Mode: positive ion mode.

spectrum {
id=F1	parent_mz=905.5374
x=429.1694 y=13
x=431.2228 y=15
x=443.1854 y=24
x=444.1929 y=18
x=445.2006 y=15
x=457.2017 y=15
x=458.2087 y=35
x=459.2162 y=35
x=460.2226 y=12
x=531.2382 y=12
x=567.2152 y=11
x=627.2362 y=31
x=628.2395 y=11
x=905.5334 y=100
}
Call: Ion formula probably C55H74ClN4O5+. Retention 26.3 min.
Ranked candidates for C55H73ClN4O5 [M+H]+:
- 0.23 C=CC1=C(C)C2=NC1=CC1=NC(=CC3=C(C)C4=C(O)C(C(=O)OC)C(=C5NC(=C2Cl)C(C)C5CCC(=O)OCC=C(C)CCCC(C)CCCC(C)CCCC(C)C)C4=N3)C(CC)=C1C
- 0.77 not listed
Annotated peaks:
- 905.5334 = precursor
- 627.2362 = C35H36ClN4O5+
- 567.2152 = C33H32ClN4O3+
- 460.2226 = C27H30N3O4+

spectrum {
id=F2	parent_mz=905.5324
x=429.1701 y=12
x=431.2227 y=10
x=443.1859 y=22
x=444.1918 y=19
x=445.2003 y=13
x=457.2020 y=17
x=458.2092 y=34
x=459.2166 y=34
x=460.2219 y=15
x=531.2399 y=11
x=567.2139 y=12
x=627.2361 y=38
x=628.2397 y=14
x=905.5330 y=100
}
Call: Ion formula probably C55H74ClN4O5+. Retention 26.4 min.
Ranked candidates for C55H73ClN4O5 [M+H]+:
- 0.23 C=CC1=C(C)C2=NC1=CC1=NC(=CC3=C(C)C4=C(O)C(C(=O)OC)C(=C5NC(=C2Cl)C(C)C5CCC(=O)OCC=C(C)CCCC(C)CCCC(C)CCCC(C)C)C4=N3)C(CC)=C1C
- 0.77 not listed
Annotated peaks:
- 905.5330 = precursor
- 627.2361 = C35H36ClN4O5+
- 567.2139 = C33H32ClN4O3+
- 444.1918 = C26H26N3O4+

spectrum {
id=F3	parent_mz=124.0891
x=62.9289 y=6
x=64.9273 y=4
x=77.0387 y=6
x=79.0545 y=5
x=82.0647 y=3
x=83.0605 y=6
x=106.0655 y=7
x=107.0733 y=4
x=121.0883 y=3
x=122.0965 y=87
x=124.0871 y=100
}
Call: Fragments with one fitting formula: 79.0545 C6H7+. Formula: undetermined. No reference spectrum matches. Retention 26.4 min.

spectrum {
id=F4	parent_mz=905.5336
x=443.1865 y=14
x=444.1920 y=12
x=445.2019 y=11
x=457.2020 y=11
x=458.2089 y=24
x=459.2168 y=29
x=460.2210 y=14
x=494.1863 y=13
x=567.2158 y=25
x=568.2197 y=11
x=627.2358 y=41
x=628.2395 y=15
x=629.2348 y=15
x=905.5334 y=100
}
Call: Ion formula probably C55H74ClN4O5+. Retention 26.5 min.
Ranked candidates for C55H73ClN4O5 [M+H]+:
- 0.21 C=CC1=C(C)C2=NC1=CC1=NC(=CC3=C(C)C4=C(O)C(C(=O)OC)C(=C5NC(=C2Cl)C(C)C5CCC(=O)OCC=C(C)CCCC(C)CCCC(C)CCCC(C)C)C4=N3)C(CC)=C1C
- 0.79 not listed
Annotated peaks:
- 905.5334 = precursor
- 627.2358 = C35H36ClN4O5+
- 567.2158 = C33H32ClN4O3+

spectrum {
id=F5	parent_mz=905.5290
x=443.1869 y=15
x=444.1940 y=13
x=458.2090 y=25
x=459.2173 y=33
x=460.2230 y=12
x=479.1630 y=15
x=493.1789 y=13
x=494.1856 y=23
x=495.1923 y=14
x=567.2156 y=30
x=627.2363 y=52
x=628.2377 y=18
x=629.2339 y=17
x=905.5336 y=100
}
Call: Ion formula probably C55H74ClN4O5+. Retention 26.5 min.
Ranked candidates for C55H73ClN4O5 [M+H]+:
- 0.21 C=CC1=C(C)C2=NC1=CC1=NC(=CC3=C(C)C4=C(O)C(C(=O)OC)C(=C5NC(=C2Cl)C(C)C5CCC(=O)OCC=C(C)CCCC(C)CCCC(C)CCCC(C)C)C4=N3)C(CC)=C1C
- 0.79 not listed
Annotated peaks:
- 905.5336 = precursor
- 627.2363 = C35H36ClN4O5+
- 567.2156 = C33H32ClN4O3+

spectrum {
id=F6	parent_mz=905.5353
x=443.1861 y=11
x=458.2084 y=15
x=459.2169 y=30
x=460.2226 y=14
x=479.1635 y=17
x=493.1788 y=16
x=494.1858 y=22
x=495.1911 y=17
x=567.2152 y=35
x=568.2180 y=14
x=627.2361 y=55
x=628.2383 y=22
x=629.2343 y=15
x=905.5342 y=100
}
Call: Ion formula probably C55H74ClN4O5+. Retention 26.5 min.
Ranked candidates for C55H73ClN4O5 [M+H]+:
- 0.21 C=CC1=C(C)C2=NC1=CC1=NC(=CC3=C(C)C4=C(O)C(C(=O)OC)C(=C5NC(=C2Cl)C(C)C5CCC(=O)OCC=C(C)CCCC(C)CCCC(C)CCCC(C)C)C4=N3)C(CC)=C1C
- 0.79 not listed
Annotated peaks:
- 905.5342 = precursor
- 627.2361 = C35H36ClN4O5+
- 567.2152 = C33H32ClN4O3+
- 495.1911 = C30H27N2O5+

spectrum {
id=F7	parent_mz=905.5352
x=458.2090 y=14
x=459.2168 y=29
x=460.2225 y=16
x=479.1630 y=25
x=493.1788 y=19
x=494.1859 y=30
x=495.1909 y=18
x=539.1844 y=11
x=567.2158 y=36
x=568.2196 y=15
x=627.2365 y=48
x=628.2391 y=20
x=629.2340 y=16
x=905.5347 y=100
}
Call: Ion formula probably C55H74ClN4O5+. Retention 26.5 min.
Ranked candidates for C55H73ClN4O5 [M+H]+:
- 0.21 C=CC1=C(C)C2=NC1=CC1=NC(=CC3=C(C)C4=C(O)C(C(=O)OC)C(=C5NC(=C2Cl)C(C)C5CCC(=O)OCC=C(C)CCCC(C)CCCC(C)CCCC(C)C)C4=N3)C(CC)=C1C
- 0.79 not listed
Annotated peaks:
- 905.5347 = precursor
- 627.2365 = C35H36ClN4O5+
- 567.2158 = C33H32ClN4O3+
- 539.1844 = C31H28ClN4O3+
- 495.1909 = C30H27N2O5+
- 460.2225 = C27H30N3O4+

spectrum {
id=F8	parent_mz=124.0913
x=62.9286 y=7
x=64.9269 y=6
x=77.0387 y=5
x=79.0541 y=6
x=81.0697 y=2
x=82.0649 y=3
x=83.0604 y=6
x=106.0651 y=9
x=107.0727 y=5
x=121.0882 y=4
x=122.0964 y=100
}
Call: Formula: undetermined. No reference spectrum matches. Retention 26.6 min.

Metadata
Organism or sample type: Pseudo-nitzschia multistriata
Acquired on: Bruker Daltonics maXis series
Material: cell pellet endo-metabolites
Medium: artificial sea water
Data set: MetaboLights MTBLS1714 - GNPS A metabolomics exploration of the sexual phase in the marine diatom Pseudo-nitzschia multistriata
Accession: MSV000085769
